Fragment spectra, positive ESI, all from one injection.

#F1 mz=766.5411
163.987 1.00; 601.522 0.22; 603.534 0.29 "C39H71O4+"; 625.515 0.32; 627.535 0.81 "C41H71O4+"; 628.538 0.27;
629.551 0.79 "C41H73O4+"; 643.531 0.29 "C41H71O5+"; 723.499 0.40 "C41H72O8P+"; 766.541 0.52 "precursor"
Result: Tentatively the lipid PE 38:5 (C43H76NO8P, [M+H]+). Retention 7.6 min.

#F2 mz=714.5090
120.941 0.12; 263.223 0.10 "C14H31O4+"; 337.264 0.09; 575.501 0.19 "C37H67O4+"; 576.508 0.09; 577.519 0.42 "C37H69O4+";
578.522 0.13; 599.503 1.00; 600.504 0.24; 621.486 0.87 "C34H70O7P+"
Result: Likely the lipid PE 34:3 (C39H72NO8P, [M+H]+). A better scan would help confirm this. Retention 6.6 min.

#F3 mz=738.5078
120.940 0.36; 163.987 1.00; 575.501 0.52; 576.506 0.19; 597.484 0.70 "C37H66NaO4+"; 598.488 0.30;
599.501 0.43 "C37H68NaO4+"; 601.519 0.30; 695.463 0.32 "C37H69NaO8P+"; 738.506 0.59 "precursor"
Result: Likely the lipid PE 34:2 (C39H74NO8P, [M+Na]+). This ion alone may not settle the call. Retention 6.9 min.

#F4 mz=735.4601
120.940 0.49; 163.987 1.00; 575.502 0.63; 576.504 0.18; 597.485 1.00 "C37H66NaO4+"; 598.488 0.31;
599.500 0.17 "C37H68NaO4+"; 619.471 0.37; 695.462 0.47; 717.453 0.20
Result: Tentative composition C39H69NaO9P+. A better scan would help confirm this. Retention 7.0 min.

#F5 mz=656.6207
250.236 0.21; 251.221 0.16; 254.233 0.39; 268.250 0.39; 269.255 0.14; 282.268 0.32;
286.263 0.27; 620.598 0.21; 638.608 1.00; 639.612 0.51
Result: Lipid Cer 40:0;O4 (C40H81NO5, [M+H]+); chains and positions are not fixed. Retention 7.2 min.

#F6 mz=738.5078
120.940 0.38; 163.987 1.00; 575.503 0.44; 576.506 0.21; 597.486 0.69; 598.489 0.28;
599.501 0.31 "C37H68NaO4+"; 601.519 0.61 "C37H70NaO4+"; 695.465 0.35 "C37H69NaO8P+"; 738.506 0.58 "precursor"
Result: Likely the lipid PE 34:2 (C39H74NO8P, [M+Na]+). This ion alone may not settle the call. Retention 6.9 min.

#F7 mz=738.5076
120.940 0.36; 163.987 1.00; 575.504 0.39; 576.505 0.20; 597.485 0.60 "C37H66NaO4+"; 598.488 0.23;
599.503 0.48 "C37H68NaO4+"; 600.506 0.21; 695.464 0.38 "C37H69NaO8P+"; 738.509 0.45 "precursor"
Result: Likely the lipid PE 34:2 (C39H74NO8P, [M+Na]+). This ion alone may not settle the call. Retention 6.8 min.

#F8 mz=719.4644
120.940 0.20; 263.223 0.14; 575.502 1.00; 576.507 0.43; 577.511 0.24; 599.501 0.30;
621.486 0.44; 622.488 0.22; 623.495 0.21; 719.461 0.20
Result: Tentative composition C39H69NaO8P+. A better scan would help confirm this. Retention 7.5 min.

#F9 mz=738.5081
120.940 0.34; 163.987 0.76; 575.503 0.34; 597.485 0.52 "C37H66NaO4+"; 598.489 0.24; 599.503 0.21 "C37H68NaO4+";
601.518 1.00 "C37H70NaO4+"; 602.521 0.28; 695.463 0.31 "C37H69NaO8P+"; 738.507 0.41 "precursor"
Result: Likely the lipid PE 34:2 (C39H74NO8P, [M+Na]+). This ion alone may not settle the call. Retention 6.9 min.

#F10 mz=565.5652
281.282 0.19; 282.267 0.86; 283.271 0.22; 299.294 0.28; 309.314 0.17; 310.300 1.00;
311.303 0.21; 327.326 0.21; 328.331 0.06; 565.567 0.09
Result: Tentative formulas, best first: C36H73N2O2+ 0.15. Retention 7.4 min.

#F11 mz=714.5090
95.057 0.13; 120.940 0.21; 239.223 0.08; 263.223 0.22 "C17H29NO+•"; 575.503 0.24 "C37H67O4+"; 577.518 0.69 "C37H69O4+";
578.523 0.19; 599.501 1.00; 600.508 0.25; 621.483 0.92 "C34H70O7P+"
Result: Likely the lipid PE 34:3 (C39H72NO8P, [M+H]+). A better scan would help confirm this. Retention 6.6 min.

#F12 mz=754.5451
163.987 0.12; 184.053 0.51; 263.223 0.24 "C14H31O4+"; 337.265 0.17; 599.504 1.00 "C39H67O4+"; 600.505 0.42;
613.518 0.48 "C40H69O4+"; 614.522 0.27; 615.534 0.14 "C40H71O4+"; 653.475 0.14
Result: Tentative composition C42H77NO8P+. Retention 6.6 min.

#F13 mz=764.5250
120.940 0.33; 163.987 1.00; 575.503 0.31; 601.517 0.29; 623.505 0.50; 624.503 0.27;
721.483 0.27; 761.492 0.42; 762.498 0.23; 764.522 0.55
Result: Tentatively the lipid PE 36:3 (C41H76NO8P, [M+Na]+). This ion alone may not settle the call. Retention 7.0 min.

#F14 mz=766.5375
163.987 0.99; 603.537 0.30 "C39H71O4+"; 625.517 0.40; 626.520 0.32; 627.534 1.00 "C41H71O4+"; 628.536 0.36;
629.553 0.95 "C41H73O4+"; 630.558 0.36; 723.497 0.27 "C41H72O8P+"; 766.541 0.31 "precursor"
Result: Tentatively the lipid PE 38:5 (C43H76NO8P, [M+H]+). Retention 7.5 min.

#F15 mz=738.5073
120.939 0.21; 163.987 0.51; 461.200 0.24; 575.502 0.26 "C37H67O4+"; 597.487 0.37 "C39H65O4+"; 599.503 0.40 "C39H67O4+";
601.520 1.00 "C39H69O4+"; 602.517 0.25 "C38H68NO4+"; 603.532 0.24 "C39H71O4+"; 738.505 0.35
Result: Ion C41H73NO8P+, likely [M+H]+ of C41H72NO8P; structure open. A better scan would help confirm this. Retention 7.5 min.

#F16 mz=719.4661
120.941 0.19; 575.503 1.00; 576.505 0.57; 599.500 0.37 "C37H68NaO4+"; 601.514 0.32; 621.485 0.63 "C39H66NaO4+";
622.490 0.30; 623.502 0.31 "C39H68NaO4+"; 717.448 0.22; 719.462 0.37 "precursor"
Result: Likely the lipid PA 36:4 (C39H69O8P, [M+Na]+). A better scan would help confirm this. Retention 7.6 min.

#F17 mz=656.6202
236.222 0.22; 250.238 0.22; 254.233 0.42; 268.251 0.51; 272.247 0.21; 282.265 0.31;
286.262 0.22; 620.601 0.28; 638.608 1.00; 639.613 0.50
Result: Lipid Cer 40:0;O4 (C40H81NO5, [M+H]+); chains and positions are not fixed. Some main peaks are unassigned, so the spectrum may be mixed. Retention 7.2 min.

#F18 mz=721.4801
120.940 0.53; 599.500 0.73 "C37H68NaO4+"; 601.517 0.75 "C37H70NaO4+"; 603.527 0.43; 621.484 1.00; 622.488 0.47;
623.504 0.93 "C39H68NaO4+"; 624.501 0.40; 719.463 0.51; 721.475 0.48 "precursor"
Result: Tentative composition C39H71NaO8P+. Retention 7.7 min.

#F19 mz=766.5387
120.940 0.32; 163.987 1.00; 603.531 0.24 "C39H71O4+"; 625.517 0.32; 626.520 0.22; 627.533 0.74 "C41H71O4+";
628.543 0.22; 629.553 0.68 "C41H73O4+"; 630.558 0.22; 766.541 0.46 "precursor"
Result: Tentatively the lipid PE 38:5 (C43H76NO8P, [M+H]+). Retention 7.6 min.

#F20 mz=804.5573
86.066 0.10; 146.958 0.91; 599.502 0.27; 600.505 0.12; 621.483 1.00; 622.488 0.46;
623.495 0.09; 745.479 0.58 "C41H71NaO8P+"; 746.481 0.36; 804.555 0.85 "precursor"
Result: Tentatively the lipid PC 36:4 (C44H80NO8P, [M+Na]+). A better scan would help confirm this. Retention 7.4 min.

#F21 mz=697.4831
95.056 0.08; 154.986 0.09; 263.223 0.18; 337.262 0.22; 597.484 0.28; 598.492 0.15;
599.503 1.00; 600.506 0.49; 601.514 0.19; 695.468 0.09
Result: Ion C39H70O8P+, likely [M+H]+ of C39H69O8P; structure open. Retention 7.0 min.

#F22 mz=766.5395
120.941 0.49; 163.987 0.89; 603.532 0.37 "C39H71O4+"; 625.517 0.50; 627.534 0.88 "C41H71O4+"; 628.541 0.28;
629.552 1.00 "C41H73O4+"; 630.555 0.29; 723.501 0.31; 766.541 0.54 "precursor"
Result: Tentatively the lipid PE 38:5 (C43H76NO8P, [M+H]+). Retention 7.7 min.

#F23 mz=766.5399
120.940 0.32; 163.987 0.91; 603.531 0.42; 623.503 0.35; 625.519 0.62 "C41H69O4+"; 627.534 0.95 "C41H71O4+";
628.541 0.32; 629.551 1.00 "C41H73O4+"; 630.552 0.32; 766.542 0.59 "precursor"
Result: Tentatively the lipid PE 38:5 (C43H76NO8P, [M+H]+). Retention 7.6 min.

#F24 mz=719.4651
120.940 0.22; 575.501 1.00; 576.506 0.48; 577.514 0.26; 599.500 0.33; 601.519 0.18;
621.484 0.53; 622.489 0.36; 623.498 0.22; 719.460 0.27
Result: Tentative composition C39H69NaO8P+. A better scan would help confirm this. Retention 7.6 min.

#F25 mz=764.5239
120.940 0.31; 163.986 1.00; 601.516 0.29; 603.531 0.14; 623.502 0.33; 624.508 0.16;
625.515 0.22; 721.480 0.23 "C39H71NaO8P+"; 761.492 0.25; 764.522 0.36 "precursor"
Result: Tentatively the lipid PE 36:3 (C41H76NO8P, [M+Na]+). This ion alone may not settle the call. Retention 7.1 min.

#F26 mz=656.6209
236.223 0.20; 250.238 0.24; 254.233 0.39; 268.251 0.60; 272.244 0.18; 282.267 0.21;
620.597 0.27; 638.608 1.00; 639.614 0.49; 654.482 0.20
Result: Likely the lipid Cer 40:0;O4 (C40H81NO5, [M+H]+). Some main peaks are unassigned, so the spectrum may be mixed. Retention 7.2 min.

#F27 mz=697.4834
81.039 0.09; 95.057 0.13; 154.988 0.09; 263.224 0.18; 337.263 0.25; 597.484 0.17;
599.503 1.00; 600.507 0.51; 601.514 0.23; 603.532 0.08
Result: Ion C39H70O8P+, likely [M+H]+ of C39H69O8P; structure open. Retention 7.2 min.

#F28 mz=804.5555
146.959 0.85; 465.234 0.07; 599.502 0.29; 600.505 0.13; 621.484 0.80; 622.492 0.37 "C35H70NNaO4P+";
623.495 0.11; 745.482 0.66 "C41H71NaO8P+"; 746.486 0.26; 804.554 1.00 "precursor"
Result: Tentative composition C44H80NNaO8P+. A better scan would help confirm this. Retention 7.4 min.

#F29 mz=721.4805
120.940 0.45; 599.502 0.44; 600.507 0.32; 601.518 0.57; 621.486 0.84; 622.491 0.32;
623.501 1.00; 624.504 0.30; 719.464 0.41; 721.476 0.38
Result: Tentative composition C39H71NaO8P+. Retention 7.8 min.

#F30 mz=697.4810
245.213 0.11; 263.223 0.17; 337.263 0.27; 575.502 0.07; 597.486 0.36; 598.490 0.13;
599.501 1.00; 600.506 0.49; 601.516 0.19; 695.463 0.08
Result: Ion C39H70O8P+, likely [M+H]+ of C39H69O8P; structure open. Retention 7.0 min.

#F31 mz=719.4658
575.502 1.00; 576.503 0.51; 577.514 0.22; 599.504 0.30 "C37H68NaO4+"; 600.506 0.15; 601.522 0.14;
621.485 0.46 "C39H66NaO4+"; 622.491 0.25 "C39H67NaO4+•"; 623.497 0.18; 719.464 0.22 "precursor"
Result: Tentative composition C39H69NaO8P+. Likely class: Glycerophospholipids. A better scan would help confirm this. Retention 7.5 min.

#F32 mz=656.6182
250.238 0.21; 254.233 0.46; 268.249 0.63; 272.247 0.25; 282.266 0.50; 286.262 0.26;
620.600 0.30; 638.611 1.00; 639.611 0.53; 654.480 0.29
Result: Likely the lipid Cer 40:0;O4 (C40H81NO5, [M+H]+). Some main peaks are unassigned, so the spectrum may be mixed. Retention 7.2 min.

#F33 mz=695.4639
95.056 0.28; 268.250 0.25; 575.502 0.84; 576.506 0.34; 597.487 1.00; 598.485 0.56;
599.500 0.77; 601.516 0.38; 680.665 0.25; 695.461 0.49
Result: Composition C37H69NaO8P+; not identified further. A better scan would help confirm this. Retention 7.8 min.

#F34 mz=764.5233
120.941 0.39; 163.987 1.00; 575.502 0.19; 601.522 0.32 "C39H69O4+"; 623.499 0.45 "C39H68NaO4+"; 624.507 0.22 "C35H72NNaO4P+";
721.480 0.25 "C39H71NaO8P+"; 761.492 0.27; 762.498 0.16; 764.522 0.46 "precursor"
Result: Tentative composition C41H76NNaO8P+. This ion alone may not settle the call. Retention 7.0 min.

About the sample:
Instrument: impact HD
Run type: pooled QC
Dataset: Mount Pisgah Mushrooms 2019 Samples
Keywords: Mushrooms, Mount Pisgah
